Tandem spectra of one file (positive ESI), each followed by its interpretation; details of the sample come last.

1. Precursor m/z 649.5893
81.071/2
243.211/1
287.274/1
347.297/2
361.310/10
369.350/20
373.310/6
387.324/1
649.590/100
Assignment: A weak lead: CE 18:2, C45H76O2, [M+H]+. RT = 638 s.
Assigned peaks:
m/z 243.211 C18H27+
m/z 287.274 C21H35+
m/z 361.310 C24H41O2+
m/z 369.350 C27H45+
m/z 373.310 C25H41O2+
m/z 387.324 C26H43O2+
m/z 649.590 precursor

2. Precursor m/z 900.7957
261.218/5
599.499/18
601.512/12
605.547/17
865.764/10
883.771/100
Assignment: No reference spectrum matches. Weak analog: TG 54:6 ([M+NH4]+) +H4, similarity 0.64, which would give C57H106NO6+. No confident formula. Precursor loses NH3 to 883.771. RT = 573 s

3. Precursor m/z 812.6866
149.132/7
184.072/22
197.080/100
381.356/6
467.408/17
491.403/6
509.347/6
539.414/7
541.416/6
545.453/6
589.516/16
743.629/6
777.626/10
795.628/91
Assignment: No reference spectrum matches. No confident formula. Fragments with one fitting formula: 149.132 C11H17+. RT = 566 s

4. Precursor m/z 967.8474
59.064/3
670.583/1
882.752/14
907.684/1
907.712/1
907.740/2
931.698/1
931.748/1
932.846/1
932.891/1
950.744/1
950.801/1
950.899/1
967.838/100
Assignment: Best ion formula, uncertain: C61H111N2O6+. This ion alone may not settle the call. RT = 629 s.
Assigned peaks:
m/z 882.752 C56H100NO6+
m/z 967.838 precursor

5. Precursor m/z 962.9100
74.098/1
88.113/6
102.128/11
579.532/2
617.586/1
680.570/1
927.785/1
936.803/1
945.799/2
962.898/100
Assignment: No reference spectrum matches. No confident formula. Fragments with one fitting formula: 102.128 C6H16N+, 88.113 C5H14N+. RT = 647 s

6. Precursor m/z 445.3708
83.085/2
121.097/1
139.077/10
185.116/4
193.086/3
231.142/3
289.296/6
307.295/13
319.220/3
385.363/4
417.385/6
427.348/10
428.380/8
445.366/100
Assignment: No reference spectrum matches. No confident formula. Fragments with one fitting formula: 121.097 C4H13N2O2+, 83.085 C6H11+. RT = 472 s

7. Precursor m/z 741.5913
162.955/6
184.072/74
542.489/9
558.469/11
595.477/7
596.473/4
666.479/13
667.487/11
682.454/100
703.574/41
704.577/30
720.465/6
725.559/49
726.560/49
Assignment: Best ion formula, uncertain: C40H83N2NaO6P+. RT = 344 s

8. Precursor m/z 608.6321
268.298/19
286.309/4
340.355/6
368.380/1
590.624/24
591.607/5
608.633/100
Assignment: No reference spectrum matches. No confident formula. Precursor loses NH3 to 591.607, H2O to 590.624. RT = 534 s

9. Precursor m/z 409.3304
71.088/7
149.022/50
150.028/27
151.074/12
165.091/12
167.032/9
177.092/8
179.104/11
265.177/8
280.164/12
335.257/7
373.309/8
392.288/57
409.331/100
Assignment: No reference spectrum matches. No confident formula. Precursor loses 2 H2O to 373.309. RT = 293 s

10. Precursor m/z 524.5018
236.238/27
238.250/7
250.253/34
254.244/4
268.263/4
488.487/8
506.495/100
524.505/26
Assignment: A weak lead: Cer 33:1;O2, C33H65NO3, [M+H]+. RT = 388 s.
Assigned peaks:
m/z 236.238 C16H30N+
m/z 250.253 C17H32N+
m/z 268.263 C17H34NO+
m/z 506.495 C33H64NO2+
m/z 524.505 precursor

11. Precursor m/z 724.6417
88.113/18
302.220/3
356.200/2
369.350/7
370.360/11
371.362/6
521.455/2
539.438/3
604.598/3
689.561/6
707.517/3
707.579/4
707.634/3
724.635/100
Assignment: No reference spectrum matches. No confident formula. Fragments with one fitting formula: 88.113 C5H14N+. RT = 501 s

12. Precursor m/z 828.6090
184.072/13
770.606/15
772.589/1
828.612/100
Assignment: Best ion formula, uncertain: C46H87NO9P+. This ion alone may not settle the call. RT = 401 s.
Assigned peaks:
m/z 184.072 C5H15NO4P+
m/z 770.606 C44H85NO7P+
m/z 772.589 C43H83NO8P+
m/z 828.612 precursor

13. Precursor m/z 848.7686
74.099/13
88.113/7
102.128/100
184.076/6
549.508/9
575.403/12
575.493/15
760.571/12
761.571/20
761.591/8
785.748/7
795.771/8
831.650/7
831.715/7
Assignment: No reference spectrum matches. No confident formula. Fragments with one fitting formula: 102.128 C6H16N+, 88.113 C5H14N+. RT = 573 s

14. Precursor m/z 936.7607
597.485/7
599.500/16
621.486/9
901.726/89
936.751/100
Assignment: Best ion formula, uncertain: C59H102NO7+. RT = 522 s.
Assigned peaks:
m/z 597.485 C39H65O4+
m/z 599.500 C39H67O4+
m/z 621.486 C41H65O4+
m/z 901.726 C59H97O6+

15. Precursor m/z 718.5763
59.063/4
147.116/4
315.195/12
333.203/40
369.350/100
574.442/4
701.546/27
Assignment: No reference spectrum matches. Ranked ion formulas (unconfirmed): C42H76N3O6+ 0.24. RT = 498 s

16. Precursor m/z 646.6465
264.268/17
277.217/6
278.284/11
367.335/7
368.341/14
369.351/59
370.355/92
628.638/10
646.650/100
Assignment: Best ion formula, uncertain: C43H84NO2+. RT = 541 s

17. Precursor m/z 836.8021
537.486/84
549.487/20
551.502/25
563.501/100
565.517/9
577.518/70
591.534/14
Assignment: Best ion formula, uncertain: C53H106NO5+. RT = 623 s

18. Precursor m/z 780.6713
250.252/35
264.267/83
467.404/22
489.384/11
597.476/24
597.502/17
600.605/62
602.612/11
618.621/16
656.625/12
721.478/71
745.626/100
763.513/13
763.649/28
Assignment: Best ion formula, uncertain: C47H90NO7+. RT = 488 s

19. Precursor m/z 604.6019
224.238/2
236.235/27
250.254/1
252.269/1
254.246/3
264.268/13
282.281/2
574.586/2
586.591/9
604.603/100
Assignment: Ion formula C40H78NO2+; adduct and structure open. RT = 508 s

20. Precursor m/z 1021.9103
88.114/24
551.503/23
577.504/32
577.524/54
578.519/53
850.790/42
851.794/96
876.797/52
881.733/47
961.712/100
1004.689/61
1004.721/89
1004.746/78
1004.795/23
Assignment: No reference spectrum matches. No confident formula. RT = 630 s

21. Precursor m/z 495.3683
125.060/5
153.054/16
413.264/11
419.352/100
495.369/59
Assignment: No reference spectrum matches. Ranked ion formulas (unconfirmed): C29H51O6+ 0.85. If right, neutral C29H50O6, [M+H]+. If C29H51O6+: fragment formulas: 419.352 C27H47O3+, 153.054 C8H9O3+, 125.060 C7H9O2+. RT = 293 s

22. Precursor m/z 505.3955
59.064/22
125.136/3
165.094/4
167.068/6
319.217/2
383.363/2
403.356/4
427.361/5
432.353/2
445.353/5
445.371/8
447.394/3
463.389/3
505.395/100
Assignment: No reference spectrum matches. No confident formula. RT = 319 s

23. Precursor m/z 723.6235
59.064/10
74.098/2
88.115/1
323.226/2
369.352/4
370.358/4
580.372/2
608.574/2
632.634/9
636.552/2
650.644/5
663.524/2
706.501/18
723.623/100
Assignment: Ion formula C43H83N2O6+; adduct and structure open. This ion alone may not settle the call. RT = 527 s

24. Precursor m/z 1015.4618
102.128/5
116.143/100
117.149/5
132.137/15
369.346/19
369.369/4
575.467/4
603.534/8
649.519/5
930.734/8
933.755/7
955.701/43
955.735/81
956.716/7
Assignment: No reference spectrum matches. No confident formula. Fragments with one fitting formula: 116.143 C7H18N+, 102.128 C6H16N+. RT = 625 s

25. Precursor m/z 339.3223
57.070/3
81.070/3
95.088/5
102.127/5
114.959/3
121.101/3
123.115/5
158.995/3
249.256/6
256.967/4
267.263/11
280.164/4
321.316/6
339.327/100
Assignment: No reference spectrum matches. No confident formula. Fragments with one fitting formula: 121.101 C9H13+, 102.127 C6H16N+, 81.070 C6H9+, 57.070 C4H9+. RT = 290 s

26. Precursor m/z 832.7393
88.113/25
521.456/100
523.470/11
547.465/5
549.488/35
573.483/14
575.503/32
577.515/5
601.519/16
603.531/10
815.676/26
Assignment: Best ion formula, uncertain: C52H98NO6+. This spectrum alone may not be enough to confirm it. RT = 559 s.
Assigned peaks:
m/z 521.456 C33H61O4+
m/z 523.470 C33H63O4+
m/z 549.488 C35H65O4+
m/z 575.503 C37H67O4+
m/z 601.519 C39H69O4+

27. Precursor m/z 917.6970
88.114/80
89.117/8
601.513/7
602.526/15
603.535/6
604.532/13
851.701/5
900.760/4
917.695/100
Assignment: Best ion formula, uncertain: C57H98KO6+. This ion alone may not settle the call. RT = 603 s

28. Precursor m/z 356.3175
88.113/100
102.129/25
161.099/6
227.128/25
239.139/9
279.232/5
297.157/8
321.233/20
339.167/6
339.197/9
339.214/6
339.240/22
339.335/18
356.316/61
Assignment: Best ion formula, uncertain: C21H42NO3+. This spectrum alone may not be enough to confirm it. RT = 572 s

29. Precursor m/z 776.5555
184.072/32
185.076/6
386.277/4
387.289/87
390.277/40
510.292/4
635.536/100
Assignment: Ion formula C45H79NO7P+; adduct and structure open. Class: Glycerophospholipids. RT = 404 s.
Assigned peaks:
m/z 184.072 C5H15NO4P+
m/z 387.289 C25H39O3+
m/z 390.277 C20H41NO4P+

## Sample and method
This injection: run type: pooled QC
Project: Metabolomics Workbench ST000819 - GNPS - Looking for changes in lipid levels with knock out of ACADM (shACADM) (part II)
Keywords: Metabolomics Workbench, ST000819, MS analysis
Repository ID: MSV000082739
